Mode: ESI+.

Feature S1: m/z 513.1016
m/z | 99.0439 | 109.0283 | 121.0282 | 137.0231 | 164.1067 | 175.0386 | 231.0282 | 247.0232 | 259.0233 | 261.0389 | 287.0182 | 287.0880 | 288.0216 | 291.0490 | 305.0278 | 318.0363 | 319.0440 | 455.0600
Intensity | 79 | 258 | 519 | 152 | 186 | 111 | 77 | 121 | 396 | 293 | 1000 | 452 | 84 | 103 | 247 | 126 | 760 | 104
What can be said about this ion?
Reads as metal adduct ion. Confidence 0.53. RT = 292 s

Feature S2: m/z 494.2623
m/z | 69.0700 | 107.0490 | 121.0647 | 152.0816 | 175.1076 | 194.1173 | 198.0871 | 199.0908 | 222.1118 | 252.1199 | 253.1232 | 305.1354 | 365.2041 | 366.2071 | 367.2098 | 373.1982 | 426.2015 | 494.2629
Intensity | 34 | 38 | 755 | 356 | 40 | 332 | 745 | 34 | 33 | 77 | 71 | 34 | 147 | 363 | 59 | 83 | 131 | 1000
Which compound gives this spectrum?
Fragments with one fitting formula: 152.0816 C7H10N3O+, 121.0647 C8H9O+, 107.0490 C7H7O+. Formula: undetermined. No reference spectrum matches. RT = 292 s

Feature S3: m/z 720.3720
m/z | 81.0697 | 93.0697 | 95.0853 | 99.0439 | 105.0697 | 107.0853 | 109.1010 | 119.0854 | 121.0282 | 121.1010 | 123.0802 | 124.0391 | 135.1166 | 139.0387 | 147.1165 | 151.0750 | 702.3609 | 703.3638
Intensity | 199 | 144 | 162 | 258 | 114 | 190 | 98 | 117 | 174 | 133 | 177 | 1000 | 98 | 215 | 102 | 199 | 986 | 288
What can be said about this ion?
Losses from the precursor: H2O to 702.3609. Tentative formulas, best first: C41H54NO10+ (94% of fragment height); C33H58N3O12S+ (94% of fragment height). If right, neutral C41H53NO10, [M+H]+. Assuming C41H54NO10+: main product ions: 702.3609 C41H52NO9+, 151.0750 C9H11O2+, 147.1165 C11H15+, 139.0387 C7H7O3+, 135.1166 C10H15+, 124.0391 C6H6NO2+, 123.0802 C8H11O+, 121.0282 C7H5O2+, 119.0854 C9H11+, 109.1010 C8H13+, 107.0853 C8H11+, 105.0697 C8H9+, 99.0439 C5H7O2+, 95.0853 C7H11+, 93.0697 C7H9+, 81.0697 C6H9+. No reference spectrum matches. RT = 299 s

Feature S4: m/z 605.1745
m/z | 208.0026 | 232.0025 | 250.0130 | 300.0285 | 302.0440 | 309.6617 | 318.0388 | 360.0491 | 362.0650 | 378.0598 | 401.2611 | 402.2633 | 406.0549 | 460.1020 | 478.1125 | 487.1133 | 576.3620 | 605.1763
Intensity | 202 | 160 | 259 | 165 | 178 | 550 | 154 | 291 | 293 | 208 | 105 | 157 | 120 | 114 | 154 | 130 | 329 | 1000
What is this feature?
Formula: undetermined. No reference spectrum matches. RT = 311 s

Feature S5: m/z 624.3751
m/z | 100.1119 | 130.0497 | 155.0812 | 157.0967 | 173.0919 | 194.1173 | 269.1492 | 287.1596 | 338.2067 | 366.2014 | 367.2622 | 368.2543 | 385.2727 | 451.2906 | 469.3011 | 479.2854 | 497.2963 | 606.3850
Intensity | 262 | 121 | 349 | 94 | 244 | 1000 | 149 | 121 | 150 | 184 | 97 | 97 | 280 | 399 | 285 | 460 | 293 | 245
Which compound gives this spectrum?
Fragments with one fitting formula: 173.0919 C7H13N2O3+, 157.0967 C7H13N2O2+, 155.0812 C7H11N2O2+, 130.0497 C5H8NO3+, 100.1119 C6H14N+. Formula: undetermined. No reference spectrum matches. RT = 319 s

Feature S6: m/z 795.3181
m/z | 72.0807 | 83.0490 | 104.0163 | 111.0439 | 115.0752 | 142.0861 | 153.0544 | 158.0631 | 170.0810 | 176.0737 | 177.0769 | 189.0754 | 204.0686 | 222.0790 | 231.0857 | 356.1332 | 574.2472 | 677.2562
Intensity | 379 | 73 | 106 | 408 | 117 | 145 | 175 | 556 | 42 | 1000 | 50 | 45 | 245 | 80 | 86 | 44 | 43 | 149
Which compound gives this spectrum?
Fragments with one fitting formula: 153.0544 C8H9O3+, 142.0861 C7H12NO2+, 115.0752 C6H11O2+, 111.0439 C6H7O2+, 83.0490 C5H7O+, 72.0807 C4H10N+. Formula: undetermined. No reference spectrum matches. RT = 323 s

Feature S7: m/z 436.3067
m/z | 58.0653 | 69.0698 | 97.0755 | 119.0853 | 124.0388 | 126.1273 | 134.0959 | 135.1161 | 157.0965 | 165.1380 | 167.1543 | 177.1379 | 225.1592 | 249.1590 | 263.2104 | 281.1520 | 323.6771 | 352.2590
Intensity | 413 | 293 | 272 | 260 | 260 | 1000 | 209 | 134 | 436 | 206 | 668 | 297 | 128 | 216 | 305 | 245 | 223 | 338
ion | - | C5H9+ | - | C9H11+ | - | - | - | C10H15+ | - | - | - | - | - | - | - | - | - | C21H36O4+•
Annotation?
Tentative composition C25H42NO5+. A better scan would help confirm this. Confidence 0.62. RT = 344 s

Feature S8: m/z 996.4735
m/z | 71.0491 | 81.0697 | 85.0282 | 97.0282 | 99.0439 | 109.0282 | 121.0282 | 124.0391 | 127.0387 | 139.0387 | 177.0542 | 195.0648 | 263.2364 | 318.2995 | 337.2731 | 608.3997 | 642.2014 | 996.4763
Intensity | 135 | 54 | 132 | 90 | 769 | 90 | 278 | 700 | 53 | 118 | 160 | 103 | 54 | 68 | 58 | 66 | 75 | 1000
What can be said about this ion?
Fragments with one fitting formula: 139.0387 C7H7O3+, 127.0387 C6H7O3+, 124.0391 C6H6NO2+, 109.0282 C6H5O2+, 99.0439 C5H7O2+, 97.0282 C5H5O2+, 85.0282 C4H5O2+, 81.0697 C6H9+, 71.0491 C4H7O+. Formula: undetermined. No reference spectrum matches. RT = 352 s

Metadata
Organism or sample type: Alternaria
Mass spectrometer: Q Exactive
Time: 3 weeks
Extract: ethyl acetate
Material: fungal culture extract
Method: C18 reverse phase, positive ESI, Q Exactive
Dataset: Chemical and Genetic Fungal Diversity
Accession: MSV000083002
